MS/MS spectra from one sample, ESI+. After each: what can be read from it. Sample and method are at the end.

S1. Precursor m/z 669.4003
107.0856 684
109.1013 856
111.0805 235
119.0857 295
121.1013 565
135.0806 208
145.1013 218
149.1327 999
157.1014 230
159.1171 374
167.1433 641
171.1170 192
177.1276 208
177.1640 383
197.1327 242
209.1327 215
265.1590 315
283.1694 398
Tentative composition C39H57O9+. RT 8.5 min.
Peak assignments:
283.1694: C19H23O2+
265.1590: C19H21O+
209.1327: C16H17+
197.1327: C15H17+
177.1640: C13H21+
177.1276: C12H17O+
171.1170: C13H15+
167.1433: C11H19O+
159.1171: C12H15+
157.1014: C12H13+
149.1327: C11H17+
145.1013: C11H13+
135.0806: C9H11O+
121.1013: C9H13+
119.0857: C9H11+
111.0805: C7H11O+
109.1013: C8H13+
107.0856: C8H11+

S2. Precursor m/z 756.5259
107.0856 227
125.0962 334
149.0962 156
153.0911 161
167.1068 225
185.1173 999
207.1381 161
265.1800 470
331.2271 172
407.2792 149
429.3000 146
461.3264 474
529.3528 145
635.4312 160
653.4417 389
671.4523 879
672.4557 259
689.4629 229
Tentatively COCC1(O)OC(C2CC(C)C(C3(C)CCC(C4(C)CC(C)C5(OC(CC6CCC(C)C(C(C)C(=O)O)O6)CC(OC)C5C)O4)O3)O2)C(C)CC1C or a related isomer (C41H70O11, [M+NH4]+). RT 8.7 min.
Chance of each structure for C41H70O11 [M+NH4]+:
COC(=O)C(C)C1OC(CC2CC(OC)C(C)C3(O2)OC(C)(C2CCC(C)(C4OC(C5OC(O)(CO)C(C)CC5C)CC4C)O2)CC3C)CCC1C (in silico): 0.06
COC1CC(CC2CCC(C)C(C(C)C(=O)O)O2)OC2(OC(C)(C3CCC(C)(C4OC(C5OC(CO)(OC)C(C)CC5C)CC4C)O3)CC2C)C1C: 0.05
COCC1(O)OC(C2CC(C)C(C3(C)CCC(C4(C)CC(C)C5(OC(CC6CCC(C)C(C(C)C(=O)O)O6)CC(OC)C5C)O4)O3)O2)C(C)CC1C: 0.04
not listed: 0.85
Peak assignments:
689.4629: C40H65O9+ (loss of CH9NO2)
671.4523: C40H63O8+ (loss of CH11NO3)
653.4417: C40H61O7+
461.3264: C28H45O5+
407.2792: C24H39O5+
331.2271: C21H31O3+
265.1800: C16H25O3+
207.1381: C13H19O2+
185.1173: C10H17O3+
167.1068: C10H15O2+
153.0911: C9H13O2+
149.0962: C10H13O+
125.0962: C8H13O+
107.0856: C8H11+

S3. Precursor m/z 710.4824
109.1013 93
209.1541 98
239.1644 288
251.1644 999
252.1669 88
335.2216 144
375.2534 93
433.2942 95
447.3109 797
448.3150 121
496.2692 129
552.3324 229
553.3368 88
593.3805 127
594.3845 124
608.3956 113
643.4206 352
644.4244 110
Tentatively COC1CC(CC2CCC(C)C(C(C)C(=O)O)O2)OC2(OC(C)(C3CCC(C)(C4OC(C5OC(=O)C(C)CC5C)CC4C)O3)CC2C)C1C or a related isomer (C39H64O10, [M+NH4]+). RT 8.6 min.
Chance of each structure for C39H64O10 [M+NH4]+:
COC1CC(CC2CCC(C)C(C(C)C(=O)O)O2)OC2(OC(C)(C3CCC(C)(C4OC(C5OC(=O)C(C)CC5C)CC4C)O3)CC2C)C1C: 0.26
not listed: 0.74
Peak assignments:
643.4206: C38H59O8+ (loss of CH9NO2)
608.3956: C37H54NO6+
552.3324: C30H48O9+•
496.2692: C26H40O9+•
447.3109: C27H43O5+
433.2942: C26H41O5+
375.2534: C23H35O4+
335.2216: C20H31O4+
251.1644: C15H23O3+
239.1644: C14H23O3+
209.1541: C13H21O2+
109.1013: C8H13+

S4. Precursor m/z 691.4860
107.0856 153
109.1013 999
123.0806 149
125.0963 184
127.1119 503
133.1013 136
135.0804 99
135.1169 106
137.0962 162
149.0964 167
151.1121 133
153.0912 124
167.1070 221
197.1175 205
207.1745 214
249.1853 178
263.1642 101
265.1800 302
Low-mass fragments fit 151.1121 C10H15O+, 149.0964 C10H13O+, 135.1169 C10H15+, 133.1013 C10H13+, 127.1119 C8H15O+, 125.0963 C8H13O+, 109.1013 C8H13+, 107.0856 C8H11+. Formula: undetermined. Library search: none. RT 8.4 min.

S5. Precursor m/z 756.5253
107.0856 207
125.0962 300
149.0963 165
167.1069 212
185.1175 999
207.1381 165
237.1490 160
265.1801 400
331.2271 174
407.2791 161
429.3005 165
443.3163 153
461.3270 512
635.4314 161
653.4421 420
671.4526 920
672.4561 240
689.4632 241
Tentatively COCC1(O)OC(C2CC(C)C(C3(C)CCC(C4(C)CC(C)C5(OC(CC6CCC(C)C(C(C)C(=O)O)O6)CC(OC)C5C)O4)O3)O2)C(C)CC1C or a related isomer (C41H70O11, [M+NH4]+). RT 8.8 min.
Chance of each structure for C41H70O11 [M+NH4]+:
COC(=O)C(C)C1OC(CC2CC(OC)C(C)C3(O2)OC(C)(C2CCC(C)(C4OC(C5OC(O)(CO)C(C)CC5C)CC4C)O2)CC3C)CCC1C (in silico): 0.06
COC1CC(CC2CCC(C)C(C(C)C(=O)O)O2)OC2(OC(C)(C3CCC(C)(C4OC(C5OC(CO)(OC)C(C)CC5C)CC4C)O3)CC2C)C1C: 0.05
COCC1(O)OC(C2CC(C)C(C3(C)CCC(C4(C)CC(C)C5(OC(CC6CCC(C)C(C(C)C(=O)O)O6)CC(OC)C5C)O4)O3)O2)C(C)CC1C: 0.04
not listed: 0.85
Peak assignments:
689.4632: C40H65O9+ (loss of CH9NO2)
671.4526: C40H63O8+ (loss of CH11NO3)
653.4421: C40H61O7+
461.3270: C28H45O5+
407.2791: C24H39O5+
331.2271: C21H31O3+
265.1801: C16H25O3+
237.1490: C14H21O3+
207.1381: C13H19O2+
185.1175: C10H17O3+
167.1069: C10H15O2+
149.0963: C10H13O+
125.0962: C8H13O+
107.0856: C8H11+

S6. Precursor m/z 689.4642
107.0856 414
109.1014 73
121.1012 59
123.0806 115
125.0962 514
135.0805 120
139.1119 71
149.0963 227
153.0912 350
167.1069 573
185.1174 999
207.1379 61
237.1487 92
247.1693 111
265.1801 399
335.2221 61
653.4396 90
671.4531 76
C40H65O9+; most likely C40H64O9 as [M+H]+. No structure assigned. RT 8.7 min.
Peak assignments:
671.4531: C40H63O8+ (loss of H2O)
653.4396: C40H61O7+ (loss of 2 H2O)
335.2221: C20H31O4+
265.1801: C16H25O3+
247.1693: C16H23O2+
237.1487: C14H21O3+
207.1379: C13H19O2+
185.1174: C10H17O3+
167.1069: C10H15O2+
153.0912: C9H13O2+
149.0963: C10H13O+
139.1119: C9H15O+
135.0805: C9H11O+
125.0962: C8H13O+
123.0806: C8H11O+
121.1012: C9H13+
109.1014: C8H13+
107.0856: C8H11+

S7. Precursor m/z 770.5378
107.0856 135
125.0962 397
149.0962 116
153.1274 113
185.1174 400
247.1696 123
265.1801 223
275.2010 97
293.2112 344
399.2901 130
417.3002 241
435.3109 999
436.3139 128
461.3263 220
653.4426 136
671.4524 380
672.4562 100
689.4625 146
Tentative composition C42H76NO11+. A better scan would help confirm this. RT 8.6 min.
Peak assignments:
689.4625: C40H65O9+ (loss of C2H11NO2)
671.4524: C40H63O8+ (loss of C2H13NO3)
653.4426: C40H61O7+
461.3263: C28H45O5+
435.3109: C26H43O5+
417.3002: C26H41O4+
399.2901: C26H39O3+
293.2112: C18H29O3+
275.2010: C18H27O2+
265.1801: C16H25O3+
247.1696: C16H23O2+
185.1174: C10H17O3+
153.1274: C10H17O+
149.0962: C10H13O+
125.0962: C8H13O+
107.0856: C8H11+

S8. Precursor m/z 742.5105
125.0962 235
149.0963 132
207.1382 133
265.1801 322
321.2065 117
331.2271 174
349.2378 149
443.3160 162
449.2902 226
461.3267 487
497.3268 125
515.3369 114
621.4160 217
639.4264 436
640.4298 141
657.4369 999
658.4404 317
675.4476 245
[M+NH4]+ of C40H68O11; best candidate, uncertain: Nigericin, COC1CC(CC2CCC(C)C(C(C)C(=O)O)O2)OC2(OC(C)(C3CCC(C)(C4OC(C5OC(O)(CO)C(C)CC5C)CC4C)O3)CC2C)C1C. RT 8.7 min.
Chance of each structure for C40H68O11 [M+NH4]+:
Nigericin, COC1CC(CC2CCC(C)C(C(C)C(=O)O)O2)OC2(OC(C)(C3CCC(C)(C4OC(C5OC(O)(CO)C(C)CC5C)CC4C)O3)CC2C)C1C: 0.54
Abierixin, COC1CC(CC(O)CCC(C)C=C(C)C(=O)O)OC2(OC(C)(C3CCC(C)(C4OC(C5OC(O)(CO)C(C)CC5C)CC4C)O3)CC2C)C1C: 0.14
not listed: 0.32
Peak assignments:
675.4476: C39H63O9+ (loss of CH9NO2)
657.4369: C39H61O8+ (loss of CH11NO3)
639.4264: C39H59O7+
461.3267: C28H45O5+
449.2902: C26H41O6+
349.2378: C21H33O4+
331.2271: C21H31O3+
321.2065: C19H29O4+
265.1801: C16H25O3+
207.1382: C13H19O2+
149.0963: C10H13O+
125.0962: C8H13O+

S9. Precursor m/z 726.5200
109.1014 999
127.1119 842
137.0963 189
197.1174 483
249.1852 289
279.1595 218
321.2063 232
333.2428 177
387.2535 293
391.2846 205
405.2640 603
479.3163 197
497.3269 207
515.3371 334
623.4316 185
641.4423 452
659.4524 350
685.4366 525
Low-mass fragments fit 137.0963 C9H13O+, 127.1119 C8H15O+, 109.1014 C8H13+. Formula: undetermined. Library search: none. RT 8.4 min.

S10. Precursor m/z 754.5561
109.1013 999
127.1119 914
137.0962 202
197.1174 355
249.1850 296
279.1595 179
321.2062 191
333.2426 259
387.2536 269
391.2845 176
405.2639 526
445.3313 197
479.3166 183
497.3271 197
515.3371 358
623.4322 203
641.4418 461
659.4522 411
Low-mass fragments fit 127.1119 C8H15O+, 109.1013 C8H13+. Formula: undetermined. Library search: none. RT 8.4 min.

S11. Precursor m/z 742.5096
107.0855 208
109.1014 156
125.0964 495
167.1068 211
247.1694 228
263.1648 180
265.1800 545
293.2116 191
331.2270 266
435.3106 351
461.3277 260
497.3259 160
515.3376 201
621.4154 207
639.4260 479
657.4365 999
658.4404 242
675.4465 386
[M+NH4]+ of C40H68O11; best candidate, uncertain: Nigericin, COC1CC(CC2CCC(C)C(C(C)C(=O)O)O2)OC2(OC(C)(C3CCC(C)(C4OC(C5OC(O)(CO)C(C)CC5C)CC4C)O3)CC2C)C1C. RT 8.5 min.
Chance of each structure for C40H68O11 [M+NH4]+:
Nigericin, COC1CC(CC2CCC(C)C(C(C)C(=O)O)O2)OC2(OC(C)(C3CCC(C)(C4OC(C5OC(O)(CO)C(C)CC5C)CC4C)O3)CC2C)C1C: 0.52
Abierixin, COC1CC(CC(O)CCC(C)C=C(C)C(=O)O)OC2(OC(C)(C3CCC(C)(C4OC(C5OC(O)(CO)C(C)CC5C)CC4C)O3)CC2C)C1C: 0.14
not listed: 0.34
Peak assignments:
675.4465: C39H63O9+ (loss of CH9NO2)
657.4365: C39H61O8+ (loss of CH11NO3)
639.4260: C39H59O7+
461.3277: C28H45O5+
435.3106: C26H43O5+
331.2270: C21H31O3+
293.2116: C18H29O3+
265.1800: C16H25O3+
263.1648: C16H23O3+
247.1694: C16H23O2+
167.1068: C10H15O2+
125.0964: C8H13O+
109.1014: C8H13+
107.0855: C8H11+

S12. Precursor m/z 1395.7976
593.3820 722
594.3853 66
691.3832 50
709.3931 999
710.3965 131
Ion formula C78H116NaO20+; adduct and structure open. Another ion of the same compound would help confirm this. Much of the strong signal is not assigned to this ion. RT 8.5 min.

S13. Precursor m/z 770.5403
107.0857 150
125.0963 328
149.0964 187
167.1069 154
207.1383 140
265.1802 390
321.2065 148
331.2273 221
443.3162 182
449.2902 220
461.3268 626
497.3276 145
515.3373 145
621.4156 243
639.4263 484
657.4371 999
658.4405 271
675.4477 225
C42H76NO11+; most likely C42H72O11 as [M+NH4]+. No structure assigned. RT 8.7 min.
Peak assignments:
675.4477: C39H63O9+ (loss of C3H13NO2)
657.4371: C39H61O8+
639.4263: C39H59O7+
461.3268: C28H45O5+
449.2902: C26H41O6+
331.2273: C21H31O3+
321.2065: C19H29O4+
265.1802: C16H25O3+
207.1383: C13H19O2+
167.1069: C10H15O2+
149.0964: C10H13O+
125.0963: C8H13O+
107.0857: C8H11+

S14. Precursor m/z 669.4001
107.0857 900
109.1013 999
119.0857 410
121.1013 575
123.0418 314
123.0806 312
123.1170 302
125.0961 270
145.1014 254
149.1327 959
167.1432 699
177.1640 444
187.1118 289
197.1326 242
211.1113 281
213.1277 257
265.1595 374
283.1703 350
Tentative composition C39H57O9+. RT 8.4 min.
Peak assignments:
283.1703: C19H23O2+
265.1595: C19H21O+
213.1277: C15H17O+
211.1113: C15H15O+
197.1326: C15H17+
187.1118: C13H15O+
177.1640: C13H21+
167.1432: C11H19O+
149.1327: C11H17+
145.1014: C11H13+
125.0961: C8H13O+
123.1170: C9H15+
123.0806: C8H11O+
121.1013: C9H13+
119.0857: C9H11+
109.1013: C8H13+
107.0857: C8H11+

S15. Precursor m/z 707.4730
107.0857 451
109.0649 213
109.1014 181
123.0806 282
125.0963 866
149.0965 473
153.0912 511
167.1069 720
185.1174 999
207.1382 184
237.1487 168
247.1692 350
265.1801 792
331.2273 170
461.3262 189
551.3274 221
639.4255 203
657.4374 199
C40H67O10+; most likely C40H66O10 as [M+H]+. No structure assigned. RT 8.7 min.
Chance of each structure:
Nigericin, COC1CC(CC2CCC(C)C(C(C)C(=O)O)O2)OC2(OC(C)(C3CCC(C)(C4OC(C5OC(O)(CO)C(C)CC5C)CC4C)O3)CC2C)C1C as [M+H-H2O]+: 0.11
COC(=O)C(C)C1OC(CC2CC(O)C(C)C3(O2)OC(C)(C2CCC(C)(C4OC(C5OC(C=O)C(C)CC5C)CC4C)O2)CC3C)CCC1C as [M+H]+ (in silico): 0.08
COC1CC(CC2CCC(C)C(C(C)C(=O)O)O2)OC2(OC(C)(C3CCC(C)(C4OC(C5OC(C=O)C(C)CC5C)CC4C)O3)CC2C)C1C as [M+H]+: 0.04
not listed: 0.77
Peak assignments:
657.4374: C39H61O8+ (loss of CH6O2)
639.4255: C39H59O7+ (loss of CH8O3)
461.3262: C28H45O5+
331.2273: C21H31O3+
265.1801: C16H25O3+
247.1692: C16H23O2+
237.1487: C14H21O3+
207.1382: C13H19O2+
185.1174: C10H17O3+
167.1069: C10H15O2+
153.0912: C9H13O2+
149.0965: C10H13O+
125.0963: C8H13O+
123.0806: C8H11O+
109.1014: C8H13+
109.0649: C7H9O+
107.0857: C8H11+

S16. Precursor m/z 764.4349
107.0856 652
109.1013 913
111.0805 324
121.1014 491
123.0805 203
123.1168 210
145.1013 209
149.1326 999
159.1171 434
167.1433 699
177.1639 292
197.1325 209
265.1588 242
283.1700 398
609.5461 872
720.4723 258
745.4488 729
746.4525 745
Low-mass fragments fit 159.1171 C12H15+, 149.1326 C11H17+, 145.1013 C11H13+, 123.1168 C9H15+, 121.1014 C9H13+, 109.1013 C8H13+, 107.0856 C8H11+. Formula: undetermined. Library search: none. RT 8.5 min.

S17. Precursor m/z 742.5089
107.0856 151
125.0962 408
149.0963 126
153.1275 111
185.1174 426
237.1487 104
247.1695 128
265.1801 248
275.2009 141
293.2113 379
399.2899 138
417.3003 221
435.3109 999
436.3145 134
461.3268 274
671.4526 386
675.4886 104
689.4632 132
Likely Nigericin, COC1CC(CC2CCC(C)C(C(C)C(=O)O)O2)OC2(OC(C)(C3CCC(C)(C4OC(C5OC(O)(CO)C(C)CC5C)CC4C)O3)CC2C)C1C or a close isomer (C40H68O11, [M+NH4]+). RT 8.6 min.
Chance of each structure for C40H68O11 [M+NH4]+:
Nigericin, COC1CC(CC2CCC(C)C(C(C)C(=O)O)O2)OC2(OC(C)(C3CCC(C)(C4OC(C5OC(O)(CO)C(C)CC5C)CC4C)O3)CC2C)C1C: 0.07
Abierixin, COC1CC(CC(O)CCC(C)C=C(C)C(=O)O)OC2(OC(C)(C3CCC(C)(C4OC(C5OC(O)(CO)C(C)CC5C)CC4C)O3)CC2C)C1C: 0.04
not listed: 0.89
Peak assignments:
689.4632: C40H65O9+ (loss of 2 H2O + NH3)
671.4526: C40H63O8+ (loss of H9NO3)
461.3268: C28H45O5+
435.3109: C26H43O5+
417.3003: C26H41O4+
399.2899: C26H39O3+
293.2113: C18H29O3+
275.2009: C18H27O2+
265.1801: C16H25O3+
247.1695: C16H23O2+
237.1487: C14H21O3+
185.1174: C10H17O3+
153.1275: C10H17O+
149.0963: C10H13O+
125.0962: C8H13O+
107.0856: C8H11+

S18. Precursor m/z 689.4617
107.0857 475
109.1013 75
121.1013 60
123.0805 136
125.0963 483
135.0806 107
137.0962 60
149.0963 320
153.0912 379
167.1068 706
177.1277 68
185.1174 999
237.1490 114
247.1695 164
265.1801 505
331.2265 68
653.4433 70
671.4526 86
C40H65O9+; most likely C40H64O9 as [M+H]+. No structure assigned. RT 8.7 min.
Peak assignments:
671.4526: C40H63O8+ (loss of H2O)
653.4433: C40H61O7+ (loss of 2 H2O)
331.2265: C21H31O3+
265.1801: C16H25O3+
247.1695: C16H23O2+
237.1490: C14H21O3+
185.1174: C10H17O3+
177.1277: C12H17O+
167.1068: C10H15O2+
153.0912: C9H13O2+
149.0963: C10H13O+
137.0962: C9H13O+
135.0806: C9H11O+
125.0963: C8H13O+
123.0805: C8H11O+
121.1013: C9H13+
109.1013: C8H13+
107.0857: C8H11+

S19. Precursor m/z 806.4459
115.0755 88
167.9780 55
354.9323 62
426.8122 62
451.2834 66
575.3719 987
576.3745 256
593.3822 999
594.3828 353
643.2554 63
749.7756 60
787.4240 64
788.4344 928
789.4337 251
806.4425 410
Mass differences fit H2O to 788.4344. Low-mass fragments fit 115.0755 C6H11O2+. Formula: undetermined. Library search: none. RT 8.6 min.

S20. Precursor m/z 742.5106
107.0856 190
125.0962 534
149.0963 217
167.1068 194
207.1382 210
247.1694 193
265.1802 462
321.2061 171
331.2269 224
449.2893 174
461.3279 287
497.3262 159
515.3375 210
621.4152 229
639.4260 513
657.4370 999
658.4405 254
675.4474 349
[M+NH4]+ of C40H68O11; best candidate, uncertain: Nigericin, COC1CC(CC2CCC(C)C(C(C)C(=O)O)O2)OC2(OC(C)(C3CCC(C)(C4OC(C5OC(O)(CO)C(C)CC5C)CC4C)O3)CC2C)C1C. RT 8.4 min.
Chance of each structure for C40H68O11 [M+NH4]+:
Nigericin, COC1CC(CC2CCC(C)C(C(C)C(=O)O)O2)OC2(OC(C)(C3CCC(C)(C4OC(C5OC(O)(CO)C(C)CC5C)CC4C)O3)CC2C)C1C: 0.53
Abierixin, COC1CC(CC(O)CCC(C)C=C(C)C(=O)O)OC2(OC(C)(C3CCC(C)(C4OC(C5OC(O)(CO)C(C)CC5C)CC4C)O3)CC2C)C1C: 0.14
not listed: 0.33
Peak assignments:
675.4474: C39H63O9+ (loss of CH9NO2)
657.4370: C39H61O8+ (loss of CH11NO3)
639.4260: C39H59O7+
461.3279: C28H45O5+
449.2893: C26H41O6+
331.2269: C21H31O3+
321.2061: C19H29O4+
265.1802: C16H25O3+
247.1694: C16H23O2+
207.1382: C13H19O2+
167.1068: C10H15O2+
149.0963: C10H13O+
125.0962: C8H13O+
107.0856: C8H11+

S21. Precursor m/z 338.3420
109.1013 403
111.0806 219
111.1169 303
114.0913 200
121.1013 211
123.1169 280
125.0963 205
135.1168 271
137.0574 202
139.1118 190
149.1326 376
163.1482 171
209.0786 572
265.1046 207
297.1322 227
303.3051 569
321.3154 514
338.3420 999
Tentatively the lipid FA 22:1 amide (C22H43NO, [M+H]+). RT 8.4 min.
Peak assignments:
338.3420: precursor
321.3154: C22H41O+ (loss of NH3)
303.3051: C22H39+ (loss of H2O + NH3)
163.1482: C12H19+
149.1326: C11H17+
139.1118: C9H15O+
135.1168: C10H15+
125.0963: C8H13O+
123.1169: C9H15+
121.1013: C9H13+
114.0913: C6H12NO+
111.1169: C8H15+
111.0806: C7H11O+
109.1013: C8H13+

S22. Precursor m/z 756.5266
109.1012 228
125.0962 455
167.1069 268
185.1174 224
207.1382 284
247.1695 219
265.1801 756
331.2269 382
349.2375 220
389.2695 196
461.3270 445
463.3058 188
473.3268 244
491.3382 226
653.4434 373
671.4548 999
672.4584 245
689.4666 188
Tentatively COCC1(O)OC(C2CC(C)C(C3(C)CCC(C4(C)CC(C)C5(OC(CC6CCC(C)C(C(C)C(=O)O)O6)CC(OC)C5C)O4)O3)O2)C(C)CC1C or a related isomer (C41H70O11, [M+NH4]+). RT 8.5 min.
Chance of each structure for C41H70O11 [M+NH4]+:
COC(=O)C(C)C1OC(CC2CC(OC)C(C)C3(O2)OC(C)(C2CCC(C)(C4OC(C5OC(O)(CO)C(C)CC5C)CC4C)O2)CC3C)CCC1C (in silico): 0.06
COC1CC(CC2CCC(C)C(C(C)C(=O)O)O2)OC2(OC(C)(C3CCC(C)(C4OC(C5OC(CO)(OC)C(C)CC5C)CC4C)O3)CC2C)C1C: 0.05
COCC1(O)OC(C2CC(C)C(C3(C)CCC(C4(C)CC(C)C5(OC(CC6CCC(C)C(C(C)C(=O)O)O6)CC(OC)C5C)O4)O3)O2)C(C)CC1C: 0.04
not listed: 0.85
Peak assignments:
689.4666: C40H65O9+ (loss of CH9NO2)
671.4548: C40H63O8+ (loss of CH11NO3)
653.4434: C40H61O7+
491.3382: C29H47O6+
463.3058: C27H43O6+
461.3270: C28H45O5+
389.2695: C24H37O4+
349.2375: C21H33O4+
331.2269: C21H31O3+
265.1801: C16H25O3+
247.1695: C16H23O2+
207.1382: C13H19O2+
185.1174: C10H17O3+
167.1069: C10H15O2+
125.0962: C8H13O+
109.1012: C8H13+

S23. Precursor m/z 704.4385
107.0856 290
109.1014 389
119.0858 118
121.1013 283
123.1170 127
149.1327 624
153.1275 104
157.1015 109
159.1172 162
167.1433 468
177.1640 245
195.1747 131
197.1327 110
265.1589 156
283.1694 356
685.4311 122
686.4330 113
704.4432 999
Low-mass fragments fit 159.1172 C12H15+, 157.1015 C12H13+, 149.1327 C11H17+, 123.1170 C9H15+, 121.1013 C9H13+, 119.0858 C9H11+, 109.1014 C8H13+, 107.0856 C8H11+. Ranked ion formulas (unconfirmed): C39H62NO10+ (92% of fragment height). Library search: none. RT 8.5 min.

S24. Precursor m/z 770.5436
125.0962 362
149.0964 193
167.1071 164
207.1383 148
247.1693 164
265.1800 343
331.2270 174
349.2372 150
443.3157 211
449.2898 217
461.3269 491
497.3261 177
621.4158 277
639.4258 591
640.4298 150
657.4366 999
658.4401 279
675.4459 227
C42H76NO11+; most likely C42H72O11 as [M+NH4]+. No structure assigned. RT 8.7 min.
Peak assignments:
675.4459: C39H63O9+ (loss of C3H13NO2)
657.4366: C39H61O8+
639.4258: C39H59O7+
461.3269: C28H45O5+
449.2898: C26H41O6+
349.2372: C21H33O4+
331.2270: C21H31O3+
265.1800: C16H25O3+
247.1693: C16H23O2+
207.1383: C13H19O2+
167.1071: C10H15O2+
149.0964: C10H13O+
125.0962: C8H13O+

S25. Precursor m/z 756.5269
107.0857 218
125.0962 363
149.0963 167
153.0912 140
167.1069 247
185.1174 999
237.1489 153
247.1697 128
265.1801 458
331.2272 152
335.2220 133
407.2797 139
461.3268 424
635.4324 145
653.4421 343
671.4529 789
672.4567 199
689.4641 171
Tentatively COCC1(O)OC(C2CC(C)C(C3(C)CCC(C4(C)CC(C)C5(OC(CC6CCC(C)C(C(C)C(=O)O)O6)CC(OC)C5C)O4)O3)O2)C(C)CC1C or a related isomer (C41H70O11, [M+NH4]+). RT 8.6 min.
Chance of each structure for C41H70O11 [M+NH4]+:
COC(=O)C(C)C1OC(CC2CC(OC)C(C)C3(O2)OC(C)(C2CCC(C)(C4OC(C5OC(O)(CO)C(C)CC5C)CC4C)O2)CC3C)CCC1C (in silico): 0.06
COC1CC(CC2CCC(C)C(C(C)C(=O)O)O2)OC2(OC(C)(C3CCC(C)(C4OC(C5OC(CO)(OC)C(C)CC5C)CC4C)O3)CC2C)C1C: 0.05
COCC1(O)OC(C2CC(C)C(C3(C)CCC(C4(C)CC(C)C5(OC(CC6CCC(C)C(C(C)C(=O)O)O6)CC(OC)C5C)O4)O3)O2)C(C)CC1C: 0.04
not listed: 0.85
Peak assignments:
689.4641: C40H65O9+ (loss of CH9NO2)
671.4529: C40H63O8+ (loss of CH11NO3)
653.4421: C40H61O7+
461.3268: C28H45O5+
407.2797: C24H39O5+
335.2220: C20H31O4+
331.2272: C21H31O3+
265.1801: C16H25O3+
247.1697: C16H23O2+
237.1489: C14H21O3+
185.1174: C10H17O3+
167.1069: C10H15O2+
153.0912: C9H13O2+
149.0963: C10H13O+
125.0962: C8H13O+
107.0857: C8H11+

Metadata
Species: Streptomyces sp.
MS platform: Q Exactive
Study design: Culture extracts of about 100 Streptomyces strains grown on ISP-2 agar medium were profiled by untargeted LC-MS/MS to expand public MS/MS data on actinomycete natural products. The design is a survey of many strains, with no treatment comparison.
Run details: extract: methanol; material: culture extract; medium: ISP-2 agar; time: 14 days; method: C18 reversed phase, positive mode DDA, Q Exactive
Dataset: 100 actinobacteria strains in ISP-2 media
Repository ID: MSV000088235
